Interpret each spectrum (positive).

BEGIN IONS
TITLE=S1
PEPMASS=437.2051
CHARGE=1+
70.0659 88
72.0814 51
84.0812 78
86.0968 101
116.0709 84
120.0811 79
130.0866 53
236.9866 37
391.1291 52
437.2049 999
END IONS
Likely formula C23H30N2O5 ([M+Na]+, ion C23H30N2NaO5+). This ion alone may not settle the call. Confidence 0.76. It comes off at 3.3 min.

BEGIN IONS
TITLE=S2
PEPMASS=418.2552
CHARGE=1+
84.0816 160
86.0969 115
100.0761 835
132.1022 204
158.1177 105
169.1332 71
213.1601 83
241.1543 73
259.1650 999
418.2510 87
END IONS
Tentative composition C19H36N3O7+. Confidence 0.58. It comes off at 3.3 min.

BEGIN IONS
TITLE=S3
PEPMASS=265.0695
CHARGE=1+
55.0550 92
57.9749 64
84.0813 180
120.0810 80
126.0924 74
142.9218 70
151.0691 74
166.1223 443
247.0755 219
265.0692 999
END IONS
The ion is C12H10N4NaO2+. This ion alone may not settle the call. It comes off at 3.2 min.

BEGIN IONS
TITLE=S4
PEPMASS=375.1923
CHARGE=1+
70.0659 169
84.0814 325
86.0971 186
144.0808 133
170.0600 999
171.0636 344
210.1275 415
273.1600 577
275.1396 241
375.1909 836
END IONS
Fragments with one fitting formula: 86.0971 C5H12N+, 84.0814 C5H10N+, 70.0659 C4H8N+. Possible markers: 86.0971 (leucine or isoleucine immonium), 84.0814 (lysine or pipecolate immonium), 70.0659 (proline immonium). Tentative formulas, best first: C20H27N2O5+ (80% of fragment height). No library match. It comes off at 3.2 min.

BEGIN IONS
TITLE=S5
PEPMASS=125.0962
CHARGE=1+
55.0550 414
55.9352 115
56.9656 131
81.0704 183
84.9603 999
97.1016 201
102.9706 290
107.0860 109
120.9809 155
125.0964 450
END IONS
Mass differences fit H2O to 107.0860, CO to 97.1016. Likely formula C8H12O ([M+H]+, ion C8H13O+). Some main peaks are unassigned, so the spectrum may be mixed. It comes off at 3.2 min.

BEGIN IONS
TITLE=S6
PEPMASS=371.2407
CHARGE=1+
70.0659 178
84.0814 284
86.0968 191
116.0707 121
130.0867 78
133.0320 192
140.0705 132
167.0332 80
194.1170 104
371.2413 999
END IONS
Fragments with one fitting formula: 86.0968 C5H12N+, 84.0814 C5H10N+, 70.0659 C4H8N+. Possible markers: 86.0968 (leucine or isoleucine immonium), 84.0814 (lysine or pipecolate immonium), 70.0659 (proline immonium). No formula scored well. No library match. It comes off at 3.2 min.

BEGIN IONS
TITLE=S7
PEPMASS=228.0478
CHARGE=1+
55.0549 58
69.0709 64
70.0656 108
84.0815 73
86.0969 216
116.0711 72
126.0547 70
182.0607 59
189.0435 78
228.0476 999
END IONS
Fragments with one fitting formula: 116.0711 C5H10NO2+, 70.0656 C4H8N+. Possible markers: 70.0656 (proline immonium). No formula scored well. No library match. It comes off at 3.3 min.

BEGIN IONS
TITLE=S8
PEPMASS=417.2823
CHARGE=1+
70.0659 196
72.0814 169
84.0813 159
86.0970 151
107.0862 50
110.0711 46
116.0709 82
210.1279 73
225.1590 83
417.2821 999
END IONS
Fragments with one fitting formula: 84.0813 C5H10N+, 72.0814 C4H10N+, 70.0659 C4H8N+. Possible markers: 84.0813 (lysine or pipecolate immonium), 70.0659 (proline immonium). Tentative formulas, best first: C18H37N6O5+ (89% of fragment height). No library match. It comes off at 3.2 min.

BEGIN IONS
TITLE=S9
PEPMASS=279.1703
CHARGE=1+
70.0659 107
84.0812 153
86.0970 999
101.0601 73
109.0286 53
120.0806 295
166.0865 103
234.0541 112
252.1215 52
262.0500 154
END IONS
Likely H-Ile-Phe, CCC(C)C(N)C(=O)NC(Cc1ccccc1)C(=O)O or a close isomer (C15H22N2O3, [M+H]+). Confidence 0.70. It comes off at 3.2 min.
Ranked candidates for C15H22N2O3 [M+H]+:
H-Ile-Phe, CCC(C)C(N)C(=O)NC(Cc1ccccc1)C(=O)O: 34%
H-Leu-Phe-OH, CC(C)CC(N)C(=O)NC(Cc1ccccc1)C(=O)O: 22%
something else: 44%

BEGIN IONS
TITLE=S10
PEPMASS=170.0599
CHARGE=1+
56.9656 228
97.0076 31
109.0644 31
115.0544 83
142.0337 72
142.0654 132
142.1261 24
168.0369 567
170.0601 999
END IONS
Mass differences fit CO to 142.0654. Fragments: 142.0654 C10H8N+, 115.0544 C9H7+. Tentative composition C11H8NO+. It comes off at 3.2 min.

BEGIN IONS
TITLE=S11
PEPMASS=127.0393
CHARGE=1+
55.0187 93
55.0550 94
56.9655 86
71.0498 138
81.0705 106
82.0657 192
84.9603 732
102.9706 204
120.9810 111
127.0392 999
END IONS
Tentative composition C6H7O3+. This scan alone may not settle the call. Some main peaks are unassigned, so the spectrum may be mixed. It comes off at 3.2 min.

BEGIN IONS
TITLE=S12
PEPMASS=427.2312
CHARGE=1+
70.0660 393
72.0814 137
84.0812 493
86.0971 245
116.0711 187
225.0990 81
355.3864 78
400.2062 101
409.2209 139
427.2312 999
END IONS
Mass differences fit H2O to 409.2209. Fragments with one fitting formula: 86.0971 C5H12N+, 84.0812 C5H10N+, 70.0660 C4H8N+. Possible markers: 86.0971 (leucine or isoleucine immonium), 84.0812 (lysine or pipecolate immonium), 70.0660 (proline immonium). No formula scored well. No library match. It comes off at 3.2 min.

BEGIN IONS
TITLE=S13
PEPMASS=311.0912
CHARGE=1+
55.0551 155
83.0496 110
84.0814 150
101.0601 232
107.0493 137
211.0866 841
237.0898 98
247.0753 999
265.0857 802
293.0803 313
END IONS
Mass differences fit H2O to 293.0803, CH2O2 to 265.0857, CH2O2 + H2O to 247.0753. Fragments with one fitting formula: 101.0601 C5H9O2+, 84.0814 C5H10N+, 55.0551 C4H7+. Possible markers: 84.0814 (lysine or pipecolate immonium). Tentative formulas, best first: C10H19N2O7S+ (87% of fragment height). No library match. It comes off at 3.1 min.

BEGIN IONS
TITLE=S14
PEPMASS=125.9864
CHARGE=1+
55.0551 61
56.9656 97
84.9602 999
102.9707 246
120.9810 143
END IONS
Likely calcium adduct ion: CaC3H4NO2+. Confidence 0.65. It comes off at 3.3 min.

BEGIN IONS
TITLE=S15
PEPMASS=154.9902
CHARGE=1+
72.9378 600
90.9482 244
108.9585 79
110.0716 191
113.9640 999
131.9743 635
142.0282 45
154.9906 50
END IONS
Reads as inorganic or metal-containing ion. Confidence 0.80. It comes off at 3.2 min.

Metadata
Species: Rattus norvegicus
Acquired on: Q Exactive
Extract: methanol-water methanol-water (1:1)
Latitude and longitude as deposited: 42.06 N, 87.67 W
Time: time point 1
Material: feces
Strain: Sprague Dawley
Method: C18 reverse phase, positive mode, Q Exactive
Treatment: control diet
Title: ONR Primary - Stool and Plasma
Tags: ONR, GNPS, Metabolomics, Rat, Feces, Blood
